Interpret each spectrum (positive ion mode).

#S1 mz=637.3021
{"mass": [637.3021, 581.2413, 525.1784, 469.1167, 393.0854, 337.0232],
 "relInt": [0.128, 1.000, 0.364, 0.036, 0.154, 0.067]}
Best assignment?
Neutral losses: C4H8 to 581.2413. Formula candidates: C29H49O15+ (92% of fragment height). The first would be C29H48O15 as [M+H]+. Under C29H49O15+: fragment formulas: 581.2413 C25H41O15+, 525.1784 C21H33O15+, 393.0854 C11H21O15+, 337.0232 C7H13O15+. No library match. Retention 30.2 min.

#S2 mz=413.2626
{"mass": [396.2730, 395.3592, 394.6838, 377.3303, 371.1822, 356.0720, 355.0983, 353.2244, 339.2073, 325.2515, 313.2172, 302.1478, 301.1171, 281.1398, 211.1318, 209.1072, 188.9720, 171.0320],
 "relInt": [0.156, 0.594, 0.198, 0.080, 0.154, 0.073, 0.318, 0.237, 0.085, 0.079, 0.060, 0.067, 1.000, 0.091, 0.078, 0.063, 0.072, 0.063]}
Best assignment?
Ion formula probably C24H38NaO4+. A better scan would help confirm this. Retention 77.3 min.

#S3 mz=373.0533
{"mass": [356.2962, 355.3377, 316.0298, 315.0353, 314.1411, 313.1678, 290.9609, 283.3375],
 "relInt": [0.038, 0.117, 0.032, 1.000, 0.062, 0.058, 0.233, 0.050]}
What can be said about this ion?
Likely inorganic or metal-containing ion. A better scan would help confirm this. Retention 89.7 min.

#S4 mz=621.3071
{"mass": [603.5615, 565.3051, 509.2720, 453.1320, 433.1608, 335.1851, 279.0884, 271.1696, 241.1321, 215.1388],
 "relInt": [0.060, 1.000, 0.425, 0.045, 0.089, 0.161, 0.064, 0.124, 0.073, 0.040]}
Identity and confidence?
Ion formula C33H51O7P2+; adduct and structure open. A better scan would help confirm this. Retention 46.7 min.

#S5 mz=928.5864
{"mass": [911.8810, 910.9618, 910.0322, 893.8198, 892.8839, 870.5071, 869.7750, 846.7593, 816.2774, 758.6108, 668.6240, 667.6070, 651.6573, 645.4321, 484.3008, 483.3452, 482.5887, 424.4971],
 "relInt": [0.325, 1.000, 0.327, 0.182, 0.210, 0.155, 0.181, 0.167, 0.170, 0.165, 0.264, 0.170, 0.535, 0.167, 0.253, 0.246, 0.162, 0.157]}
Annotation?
Ion formula probably C49H87NO13P+. A better scan would help confirm this. Retention 49.4 min.

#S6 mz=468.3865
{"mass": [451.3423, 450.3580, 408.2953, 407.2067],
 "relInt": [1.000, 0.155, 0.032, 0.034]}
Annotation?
Ion formula C24H54NO7+; adduct and structure open. A better scan would help confirm this. Some main peaks are unassigned, so the spectrum may be mixed. Retention 19.2 min.

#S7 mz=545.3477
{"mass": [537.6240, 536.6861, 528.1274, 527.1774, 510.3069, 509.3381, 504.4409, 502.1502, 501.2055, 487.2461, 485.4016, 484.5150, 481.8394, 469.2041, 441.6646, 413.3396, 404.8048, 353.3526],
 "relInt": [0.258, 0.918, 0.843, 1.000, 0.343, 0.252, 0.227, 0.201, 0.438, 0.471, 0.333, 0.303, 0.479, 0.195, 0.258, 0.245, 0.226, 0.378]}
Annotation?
Ion formula probably C31H50N2O4P+. This ion alone may not settle the call. Some main peaks are unassigned, so the spectrum may be mixed. Retention 4.5 min.

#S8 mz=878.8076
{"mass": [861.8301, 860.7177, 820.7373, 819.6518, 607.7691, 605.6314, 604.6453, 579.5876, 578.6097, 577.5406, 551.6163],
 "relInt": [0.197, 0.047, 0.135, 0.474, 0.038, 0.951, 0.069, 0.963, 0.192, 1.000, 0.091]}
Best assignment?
Ion formula C55H108NO6+; adduct and structure open. A better scan would help confirm this. Retention 76.0 min.

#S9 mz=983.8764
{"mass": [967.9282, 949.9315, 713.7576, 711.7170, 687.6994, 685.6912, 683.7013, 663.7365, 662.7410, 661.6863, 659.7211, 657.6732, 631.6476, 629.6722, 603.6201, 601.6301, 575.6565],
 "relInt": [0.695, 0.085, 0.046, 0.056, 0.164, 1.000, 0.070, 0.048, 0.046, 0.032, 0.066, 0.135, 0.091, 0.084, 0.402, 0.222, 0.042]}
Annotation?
Ion formula probably C63H116NO6+. What was isolated is the M+1 isotope of that ion. Retention 72.7 min.

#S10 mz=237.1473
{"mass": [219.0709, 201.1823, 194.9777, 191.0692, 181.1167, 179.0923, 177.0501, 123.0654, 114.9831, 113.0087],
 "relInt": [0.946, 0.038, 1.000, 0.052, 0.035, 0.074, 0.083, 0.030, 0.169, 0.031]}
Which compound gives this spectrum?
Ion formula probably C14H21O3+. A better scan would help confirm this. Some main peaks are unassigned, so the spectrum may be mixed. Retention 6.8 min.

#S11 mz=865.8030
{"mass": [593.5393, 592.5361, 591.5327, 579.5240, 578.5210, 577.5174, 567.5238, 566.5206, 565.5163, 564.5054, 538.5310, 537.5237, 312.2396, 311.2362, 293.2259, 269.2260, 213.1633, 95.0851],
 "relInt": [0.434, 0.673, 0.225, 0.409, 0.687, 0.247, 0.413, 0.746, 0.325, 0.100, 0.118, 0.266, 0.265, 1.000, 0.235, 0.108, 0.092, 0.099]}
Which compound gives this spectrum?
Ion formula probably C54H106NO6+. What was isolated is the M+1 isotope of that ion. Retention 71.5 min.

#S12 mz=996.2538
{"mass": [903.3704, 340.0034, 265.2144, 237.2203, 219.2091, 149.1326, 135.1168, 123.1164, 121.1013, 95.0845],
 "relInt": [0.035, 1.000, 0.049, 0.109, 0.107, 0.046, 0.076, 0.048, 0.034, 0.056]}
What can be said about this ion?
Small ions: 135.1168 C10H15+, 95.0845 C7H11+. Formula: undetermined. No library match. Retention 38.4 min.

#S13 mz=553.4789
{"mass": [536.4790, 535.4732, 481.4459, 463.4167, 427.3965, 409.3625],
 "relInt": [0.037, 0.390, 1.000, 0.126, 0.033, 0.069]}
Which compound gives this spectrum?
Ion formula probably C34H65O5+. Some main peaks are unassigned, so the spectrum may be mixed. Retention 45.8 min.

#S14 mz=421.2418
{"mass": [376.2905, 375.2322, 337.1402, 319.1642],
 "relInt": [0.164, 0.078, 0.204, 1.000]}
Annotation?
Ion formula probably C21H33N4O5+. Retention 11.2 min.
Peak assignments: 319.1642 C17H23N2O4+
Candidates for C21H29N3O5 [M+NH4]+, with the chance of each: CC(C)NC(=O)NCC1OC(Cc2cc(COc3ccccc3)on2)CCC1O (0.13); not listed (0.87)

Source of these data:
Sample origin: Homo sapiens
Instrument: LTQ Orbitrap Velos
This injection: time: 3 hours; material: Calu-3 2B4 cells; method: lipidomics, positive mode; treatment: MERS-CoV delta16 mutant infection
Project: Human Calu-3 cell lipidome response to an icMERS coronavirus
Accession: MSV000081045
